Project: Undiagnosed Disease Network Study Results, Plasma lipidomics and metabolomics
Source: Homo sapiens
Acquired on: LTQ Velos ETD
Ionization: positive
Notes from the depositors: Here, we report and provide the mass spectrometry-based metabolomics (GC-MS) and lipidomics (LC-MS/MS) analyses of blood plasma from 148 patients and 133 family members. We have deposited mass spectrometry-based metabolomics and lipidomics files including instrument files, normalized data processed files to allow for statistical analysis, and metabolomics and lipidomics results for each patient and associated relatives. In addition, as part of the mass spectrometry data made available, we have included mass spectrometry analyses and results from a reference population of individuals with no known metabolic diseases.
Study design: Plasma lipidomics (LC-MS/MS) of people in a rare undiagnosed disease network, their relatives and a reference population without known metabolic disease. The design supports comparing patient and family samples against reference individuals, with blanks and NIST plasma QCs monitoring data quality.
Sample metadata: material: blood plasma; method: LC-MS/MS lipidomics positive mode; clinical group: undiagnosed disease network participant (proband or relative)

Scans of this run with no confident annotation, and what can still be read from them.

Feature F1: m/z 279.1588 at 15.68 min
149.023 = 100 C8H5O3+
220.972 = 2
262.181 = 4
Annotation: C16H23O4+; most likely C16H22O4 as [M+H]+. No structure assigned. Likely class: Benzene and substituted derivatives.
Candidates for C16H22O4 [M+H]+, with the chance of each: Dibutyl phthalate, CCCCOC(=O)c1ccccc1C(=O)OCCCC, p=0.30; Diisobutyl phthalate, CC(C)COC(=O)c1ccccc1C(=O)OCC(C)C, p=0.11; MEHP, CCCCC(CC)COC(=O)c1ccccc1C(=O)O, p=0.07; Octyl hydrogen phthalate, CCCCCCCCOC(=O)c1ccccc1C(=O)O, p=0.05; something else, p=0.47

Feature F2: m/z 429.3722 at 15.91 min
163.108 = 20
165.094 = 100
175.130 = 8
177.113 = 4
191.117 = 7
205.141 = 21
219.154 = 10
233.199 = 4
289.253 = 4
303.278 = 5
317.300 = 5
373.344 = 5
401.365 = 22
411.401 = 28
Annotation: The ion is C29H49O2+. A better scan would help confirm this. Much of the strong signal is not assigned to this ion.

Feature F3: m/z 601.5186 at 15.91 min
93.070 = 21 C7H9+
95.085 = 36 C7H11+
97.101 = 10 C7H13+
107.085 = 16 C8H11+
109.101 = 25 C8H13+
119.085 = 7 C9H11+
121.101 = 19 C9H13+
123.117 = 13 C9H15+
135.117 = 13 C10H15+
149.132 = 7 C11H17+
163.148 = 16 C12H19+
239.237 = 9 C16H31O+
289.253 = 7 C20H33O+
601.519 = 100 C39H69O4+ precursor
Annotation: C39H69O4+; most likely C39H70O5 as [M+H-H2O]+. No structure assigned.

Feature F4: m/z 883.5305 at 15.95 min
282.988 = 65
601.548 = 30
623.525 = 100 C38H71O6+
641.639 = 6
Annotation: C45H81NaO13P+; most likely C45H81O13P as [M+Na]+. No structure assigned. A better scan would help confirm this.

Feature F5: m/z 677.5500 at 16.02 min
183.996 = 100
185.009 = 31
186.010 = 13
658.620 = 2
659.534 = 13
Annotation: Ion formula probably C37H76N2O6P+. What was isolated is the M+2 isotope of that ion.

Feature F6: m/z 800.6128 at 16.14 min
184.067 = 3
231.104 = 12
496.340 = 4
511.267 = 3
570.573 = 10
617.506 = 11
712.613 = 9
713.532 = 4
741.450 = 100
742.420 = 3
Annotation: Ion formula probably C45H87NO8P+. A better scan would help confirm this. Much of the strong signal is not assigned to this ion.

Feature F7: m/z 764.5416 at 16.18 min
194.939 = 100
448.296 = 3
522.312 = 4
569.648 = 3
570.530 = 78
591.501 = 4
592.530 = 97 C37H70NO4+
610.512 = 8
Annotation: Ion formula probably C40H79NO10P+. A better scan would help confirm this.

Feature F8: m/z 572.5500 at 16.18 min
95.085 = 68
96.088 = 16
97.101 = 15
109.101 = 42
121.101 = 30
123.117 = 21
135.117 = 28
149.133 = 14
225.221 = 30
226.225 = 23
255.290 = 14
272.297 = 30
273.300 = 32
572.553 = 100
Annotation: By mass alone: 149.133 C11H17+, 135.117 C10H15+, 123.117 C9H15+, 121.101 C9H13+, 109.101 C8H13+, 97.101 C7H13+, 95.085 C7H11+. Formula: undetermined. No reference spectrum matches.
